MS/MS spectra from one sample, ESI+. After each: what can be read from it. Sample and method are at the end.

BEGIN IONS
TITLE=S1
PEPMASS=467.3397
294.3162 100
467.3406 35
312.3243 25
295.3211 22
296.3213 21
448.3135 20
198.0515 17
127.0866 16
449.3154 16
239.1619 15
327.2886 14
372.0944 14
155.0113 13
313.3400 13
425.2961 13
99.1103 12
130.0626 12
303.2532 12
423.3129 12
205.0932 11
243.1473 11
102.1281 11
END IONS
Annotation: Small ions: 102.1281 C6H16N+. Formula: undetermined. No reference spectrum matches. RT 7.4 min.

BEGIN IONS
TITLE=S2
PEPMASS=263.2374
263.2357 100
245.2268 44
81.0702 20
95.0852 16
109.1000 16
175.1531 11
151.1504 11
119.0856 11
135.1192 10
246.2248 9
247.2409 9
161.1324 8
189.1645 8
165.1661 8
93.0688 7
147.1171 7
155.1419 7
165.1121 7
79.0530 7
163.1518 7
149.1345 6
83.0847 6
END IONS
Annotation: The ion is C18H31O+. A better scan would help confirm this. RT 7.2 min.

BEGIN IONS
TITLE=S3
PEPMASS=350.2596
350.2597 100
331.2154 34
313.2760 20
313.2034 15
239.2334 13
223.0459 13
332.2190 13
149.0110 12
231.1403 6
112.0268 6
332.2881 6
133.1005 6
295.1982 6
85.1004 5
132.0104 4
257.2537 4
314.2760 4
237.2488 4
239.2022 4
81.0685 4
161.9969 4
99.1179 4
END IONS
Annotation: Small ions: 133.1005 C10H13+, 85.1004 C6H13+. Formula: undetermined. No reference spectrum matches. RT 7.0 min.

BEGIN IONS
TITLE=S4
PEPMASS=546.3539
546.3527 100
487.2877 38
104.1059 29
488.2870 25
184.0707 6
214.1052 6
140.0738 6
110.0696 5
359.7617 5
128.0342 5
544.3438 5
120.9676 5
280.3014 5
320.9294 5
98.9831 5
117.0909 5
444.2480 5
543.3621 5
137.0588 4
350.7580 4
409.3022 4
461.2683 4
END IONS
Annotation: The ion is C26H54NNaO7P+. RT 7.0 min.

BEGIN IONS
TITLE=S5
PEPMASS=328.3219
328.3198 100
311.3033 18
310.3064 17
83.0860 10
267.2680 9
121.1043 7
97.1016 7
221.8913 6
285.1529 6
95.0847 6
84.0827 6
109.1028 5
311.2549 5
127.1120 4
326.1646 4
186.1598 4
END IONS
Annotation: The ion is C20H42NO2+. RT 7.3 min.

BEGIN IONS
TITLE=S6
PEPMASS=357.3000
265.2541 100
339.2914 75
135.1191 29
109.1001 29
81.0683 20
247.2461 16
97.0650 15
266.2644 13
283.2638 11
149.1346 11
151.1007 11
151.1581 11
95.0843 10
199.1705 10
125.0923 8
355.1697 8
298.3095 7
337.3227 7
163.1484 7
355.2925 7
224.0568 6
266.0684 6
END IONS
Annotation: The ion is C21H41O4+. RT 7.1 min.

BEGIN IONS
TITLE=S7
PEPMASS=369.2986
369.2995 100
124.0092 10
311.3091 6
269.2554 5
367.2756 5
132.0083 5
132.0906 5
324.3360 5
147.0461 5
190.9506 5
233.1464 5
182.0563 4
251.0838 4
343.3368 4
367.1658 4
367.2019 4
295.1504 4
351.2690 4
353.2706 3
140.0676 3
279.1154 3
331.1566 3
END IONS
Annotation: Best ion formula, uncertain: C22H41O4+. A better scan would help confirm this. RT 7.2 min.

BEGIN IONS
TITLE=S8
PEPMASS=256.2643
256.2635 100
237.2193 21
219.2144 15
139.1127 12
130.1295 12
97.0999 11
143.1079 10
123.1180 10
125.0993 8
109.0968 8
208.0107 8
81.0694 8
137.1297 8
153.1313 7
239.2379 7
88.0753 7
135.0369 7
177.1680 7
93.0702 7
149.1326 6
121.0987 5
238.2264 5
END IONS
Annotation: Best ion formula, uncertain: C16H34NO+. RT 7.0 min.

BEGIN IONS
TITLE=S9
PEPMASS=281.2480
263.2374 100 C18H31O+ (H2O lost)
245.2268 64 C18H29+ (2 H2O lost)
83.0848 62 C6H11+
97.1009 61 C7H13+
111.1162 41 C8H15+
125.1311 33
95.0854 23 C7H11+
161.1342 22
221.2293 19
109.1002 19 C8H13+
165.1262 19
149.1328 18 C11H17+
133.0994 18
264.2435 18
139.1489 18 C10H19+
179.1419 18
123.1173 17 C9H15+
151.1121 16 C10H15O+
175.1482 15
137.0979 15
135.1155 14
246.2260 14
END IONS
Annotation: Ion C18H33O2+, likely [M+H]+ of C18H32O2; structure open. Class: Fatty Acyls. RT 7.2 min.

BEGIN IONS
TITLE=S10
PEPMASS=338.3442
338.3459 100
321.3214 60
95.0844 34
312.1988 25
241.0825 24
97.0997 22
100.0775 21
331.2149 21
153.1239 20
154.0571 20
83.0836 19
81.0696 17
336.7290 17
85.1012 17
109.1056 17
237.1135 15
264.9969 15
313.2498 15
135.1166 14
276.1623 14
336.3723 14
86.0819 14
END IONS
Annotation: Small ions: 135.1166 C10H15+, 85.1012 C6H13+, 81.0696 C6H9+. Formula: undetermined. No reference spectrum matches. RT 7.0 min.

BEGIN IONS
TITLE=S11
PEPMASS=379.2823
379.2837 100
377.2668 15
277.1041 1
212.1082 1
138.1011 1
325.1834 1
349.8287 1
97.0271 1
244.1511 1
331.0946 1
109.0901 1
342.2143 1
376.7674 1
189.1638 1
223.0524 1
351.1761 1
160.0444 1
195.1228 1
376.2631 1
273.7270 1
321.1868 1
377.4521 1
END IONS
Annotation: Best ion formula, uncertain: C23H39O4+. A better scan would help confirm this. RT 7.1 min.

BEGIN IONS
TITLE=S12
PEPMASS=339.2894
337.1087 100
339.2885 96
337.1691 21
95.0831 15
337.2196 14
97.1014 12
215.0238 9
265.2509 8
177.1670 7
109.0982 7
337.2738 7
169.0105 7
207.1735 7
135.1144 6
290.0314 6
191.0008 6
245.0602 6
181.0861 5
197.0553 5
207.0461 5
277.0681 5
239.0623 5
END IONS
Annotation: Best ion formula, uncertain: C21H39O3+. RT 7.2 min.

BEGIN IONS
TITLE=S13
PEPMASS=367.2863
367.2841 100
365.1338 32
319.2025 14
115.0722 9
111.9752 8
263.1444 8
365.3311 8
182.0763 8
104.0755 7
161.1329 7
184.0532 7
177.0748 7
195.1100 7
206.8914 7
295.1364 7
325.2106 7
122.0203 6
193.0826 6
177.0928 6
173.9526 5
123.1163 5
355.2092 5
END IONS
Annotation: Small ions: 161.1329 C12H17+, 123.1163 C9H15+. Formula: undetermined. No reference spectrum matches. RT 7.2 min.

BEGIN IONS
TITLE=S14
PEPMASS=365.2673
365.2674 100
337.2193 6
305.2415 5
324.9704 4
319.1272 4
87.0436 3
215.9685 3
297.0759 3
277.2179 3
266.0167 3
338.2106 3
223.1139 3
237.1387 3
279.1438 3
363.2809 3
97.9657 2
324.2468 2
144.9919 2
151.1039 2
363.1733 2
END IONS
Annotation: Best ion formula, uncertain: C22H37O4+. A better scan would help confirm this. RT 7.1 min.

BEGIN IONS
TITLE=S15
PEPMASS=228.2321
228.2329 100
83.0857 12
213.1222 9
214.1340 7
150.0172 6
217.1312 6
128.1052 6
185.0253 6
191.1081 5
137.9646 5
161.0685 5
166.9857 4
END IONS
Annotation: Best ion formula, uncertain: C14H30NO+. RT 7.1 min.

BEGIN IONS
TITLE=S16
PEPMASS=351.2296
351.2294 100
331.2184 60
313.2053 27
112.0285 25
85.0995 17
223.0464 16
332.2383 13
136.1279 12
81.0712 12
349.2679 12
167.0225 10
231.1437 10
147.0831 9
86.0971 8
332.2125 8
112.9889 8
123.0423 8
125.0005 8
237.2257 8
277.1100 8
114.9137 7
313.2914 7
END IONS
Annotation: Small ions: 86.0971 C5H12N+. Formula: undetermined. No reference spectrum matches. RT 7.0 min.

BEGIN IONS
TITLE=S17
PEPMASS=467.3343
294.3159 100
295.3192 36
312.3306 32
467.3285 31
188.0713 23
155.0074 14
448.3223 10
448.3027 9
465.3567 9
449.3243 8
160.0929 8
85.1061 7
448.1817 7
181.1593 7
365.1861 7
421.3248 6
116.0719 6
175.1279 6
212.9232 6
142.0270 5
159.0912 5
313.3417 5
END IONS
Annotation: Best ion formula, uncertain: C23H49NO6P+. What was isolated is the M+1 isotope of that ion. RT 7.4 min.

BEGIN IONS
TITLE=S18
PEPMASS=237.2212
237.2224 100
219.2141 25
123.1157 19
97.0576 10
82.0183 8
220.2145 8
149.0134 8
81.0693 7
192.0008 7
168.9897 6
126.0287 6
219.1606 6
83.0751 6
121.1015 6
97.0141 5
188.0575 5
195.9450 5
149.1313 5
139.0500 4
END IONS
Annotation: Ion C16H29O+, likely [M+H]+ of C16H28O; structure open. RT 7.0 min.

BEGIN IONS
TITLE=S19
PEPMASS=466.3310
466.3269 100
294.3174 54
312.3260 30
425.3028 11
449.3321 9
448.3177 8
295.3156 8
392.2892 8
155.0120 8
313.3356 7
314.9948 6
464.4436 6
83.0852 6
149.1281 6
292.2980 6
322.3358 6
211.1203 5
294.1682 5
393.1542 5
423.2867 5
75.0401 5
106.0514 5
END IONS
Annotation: The ion is C23H49NO6P+. A better scan would help confirm this. RT 7.3 min.

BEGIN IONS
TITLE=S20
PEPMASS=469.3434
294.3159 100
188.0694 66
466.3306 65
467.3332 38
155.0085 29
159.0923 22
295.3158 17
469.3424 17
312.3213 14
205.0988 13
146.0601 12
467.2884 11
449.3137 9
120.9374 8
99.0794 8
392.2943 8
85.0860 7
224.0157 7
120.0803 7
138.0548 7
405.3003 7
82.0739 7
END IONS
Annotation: A weak lead: FA 18:1 amide of tryptophan, C29H44N2O3, [M+H]+. RT 7.3 min.

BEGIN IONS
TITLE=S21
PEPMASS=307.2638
307.2635 100 precursor
95.0857 36 C7H11+
109.1004 28 C8H13+
81.0700 19 C6H9+
165.1625 12
209.1544 10 C13H21O2+ (C7H14 lost)
223.1701 9 C14H23O2+ (C6H12 lost)
151.1484 9 C11H19+
195.1365 9
237.1824 8
123.1175 7 C9H15+
191.1451 7
83.0839 6
289.2534 6 C20H33O+ (H2O lost)
205.1606 5
189.1615 5
107.0838 5
251.2003 5 C16H27O2+ (C4H8 lost)
123.0791 5
173.1332 5
177.1287 4
119.0850 4 C9H11+
END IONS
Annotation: Ion C20H35O2+, likely [M+H]+ of C20H34O2; structure open. RT 7.3 min.

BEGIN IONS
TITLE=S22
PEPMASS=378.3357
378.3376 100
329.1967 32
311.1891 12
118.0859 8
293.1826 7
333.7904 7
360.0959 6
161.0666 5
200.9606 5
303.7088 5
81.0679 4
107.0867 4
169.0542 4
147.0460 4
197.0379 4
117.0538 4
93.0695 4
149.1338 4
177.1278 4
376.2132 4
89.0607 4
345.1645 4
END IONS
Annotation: Small ions: 118.0859 C5H12NO2+, 117.0538 C5H9O3+, 93.0695 C7H9+. Formula: undetermined. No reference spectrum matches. RT 7.0 min.

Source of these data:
Organism or sample type: Homo sapiens
Mass spectrometer: impact
This injection: method: C18 reverse phase, ESI positive, Maxis Impact HD; clinical group: healthy; material: feces; extract: ethanol-water (9:1); time: day 0
Dataset: Malawi Legume Study
Repository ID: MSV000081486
